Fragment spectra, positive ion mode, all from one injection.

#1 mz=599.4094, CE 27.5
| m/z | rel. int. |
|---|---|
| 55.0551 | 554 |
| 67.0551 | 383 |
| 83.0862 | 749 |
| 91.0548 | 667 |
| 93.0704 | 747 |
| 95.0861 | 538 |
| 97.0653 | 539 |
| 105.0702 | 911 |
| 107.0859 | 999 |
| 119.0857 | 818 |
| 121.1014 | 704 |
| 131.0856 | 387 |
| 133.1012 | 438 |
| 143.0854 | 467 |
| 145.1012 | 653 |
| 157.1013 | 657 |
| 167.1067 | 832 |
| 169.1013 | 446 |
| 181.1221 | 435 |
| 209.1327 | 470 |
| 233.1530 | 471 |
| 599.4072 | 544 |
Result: Ranked ion formulas (unconfirmed): C40H55O4+, score 0.72. If right, neutral C40H54O4, [M+H]+. If C40H55O4+: main product ions: 209.1327 C16H17+, 181.1221 C11H17O2+, 169.1013 C13H13+, 167.1067 C10H15O2+, 157.1013 C12H13+, 145.1012 C11H13+, 143.0854 C11H11+, 133.1012 C10H13+, 131.0856 C10H11+, 121.1014 C9H13+, 119.0857 C9H11+, 107.0859 C8H11+, 105.0702 C8H9+, 97.0653 C6H9O+, 95.0861 C7H11+, 93.0704 C7H9+, 91.0548 C7H7+, 83.0862 C6H11+, 67.0551 C5H7+, 55.0551 C4H7+. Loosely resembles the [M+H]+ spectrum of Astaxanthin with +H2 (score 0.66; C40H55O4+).

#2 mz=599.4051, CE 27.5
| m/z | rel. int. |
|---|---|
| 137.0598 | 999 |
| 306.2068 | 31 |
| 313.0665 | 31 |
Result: Tentative composition C35H55N2O6+.
Peak formulas, by exact mass: m/z 137.0598 C8H9O2+

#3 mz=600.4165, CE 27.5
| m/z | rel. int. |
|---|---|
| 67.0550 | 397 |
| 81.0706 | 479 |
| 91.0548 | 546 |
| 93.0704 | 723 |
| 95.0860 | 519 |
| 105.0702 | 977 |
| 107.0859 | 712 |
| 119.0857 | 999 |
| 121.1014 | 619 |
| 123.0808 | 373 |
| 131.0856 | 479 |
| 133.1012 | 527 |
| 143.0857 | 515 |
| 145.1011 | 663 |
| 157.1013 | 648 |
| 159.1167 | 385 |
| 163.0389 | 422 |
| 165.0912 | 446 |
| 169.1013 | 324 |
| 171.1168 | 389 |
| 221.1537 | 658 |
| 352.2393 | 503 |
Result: Small ions: 171.1168 C13H15+, 169.1013 C13H13+, 159.1167 C12H15+, 157.1013 C12H13+, 145.1011 C11H13+, 143.0857 C11H11+, 133.1012 C10H13+, 131.0856 C10H11+, 123.0808 C8H11O+, 121.1014 C9H13+, 119.0857 C9H11+, 107.0859 C8H11+, 105.0702 C8H9+, 95.0860 C7H11+, 93.0704 C7H9+, 91.0548 C7H7+, 81.0706 C6H9+. Commonly read as 91.0548 (benzyl or tropylium), though other structures fit.
